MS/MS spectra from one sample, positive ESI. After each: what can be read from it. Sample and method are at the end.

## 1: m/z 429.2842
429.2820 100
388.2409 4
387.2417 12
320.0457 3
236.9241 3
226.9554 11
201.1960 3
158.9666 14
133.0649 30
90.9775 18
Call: Ion formula probably C21H42NaO7+. This ion alone may not settle the call. tR 270 s.

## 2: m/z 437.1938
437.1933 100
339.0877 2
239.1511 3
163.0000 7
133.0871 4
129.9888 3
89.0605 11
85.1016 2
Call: Not annotated. tR 419 s.

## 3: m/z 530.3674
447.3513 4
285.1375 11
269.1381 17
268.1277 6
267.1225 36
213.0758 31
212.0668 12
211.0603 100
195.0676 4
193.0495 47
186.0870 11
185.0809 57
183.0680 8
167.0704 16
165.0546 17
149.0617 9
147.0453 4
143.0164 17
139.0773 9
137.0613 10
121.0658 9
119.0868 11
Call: Ion formula probably C28H52NO8+. Estimated probability 0.63. tR 349 s.
Peaks:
  285.1375 = C17H19NO3+•
  269.1381 = C14H21O5+
  267.1225 = C14H19O5+
  213.0758 = C10H13O5+
  212.0668 = C10H12O5+•
  211.0603 = C10H11O5+
  193.0495 = C10H9O4+
  185.0809 = C9H13O4+
  167.0704 = C9H11O3+
  165.0546 = C9H9O3+

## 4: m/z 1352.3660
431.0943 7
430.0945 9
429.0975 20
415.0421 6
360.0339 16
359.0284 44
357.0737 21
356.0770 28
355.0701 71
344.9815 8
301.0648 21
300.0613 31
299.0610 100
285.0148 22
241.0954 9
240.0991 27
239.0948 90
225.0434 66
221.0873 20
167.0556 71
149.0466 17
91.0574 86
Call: Likely siloxane background ion. Estimated probability 0.95. tR 410 s.

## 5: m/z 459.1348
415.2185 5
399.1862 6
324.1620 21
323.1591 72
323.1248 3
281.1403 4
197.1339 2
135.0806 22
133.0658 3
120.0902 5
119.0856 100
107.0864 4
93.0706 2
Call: Not annotated. tR 303 s.

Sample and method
Source: Zea mays with Bacillus subtilis
MS platform: Q-Exactive
Preparation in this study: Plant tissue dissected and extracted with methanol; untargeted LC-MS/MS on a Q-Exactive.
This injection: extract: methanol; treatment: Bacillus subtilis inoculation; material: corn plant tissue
Data set: Corn-Bacillus Interaction V
MassIVE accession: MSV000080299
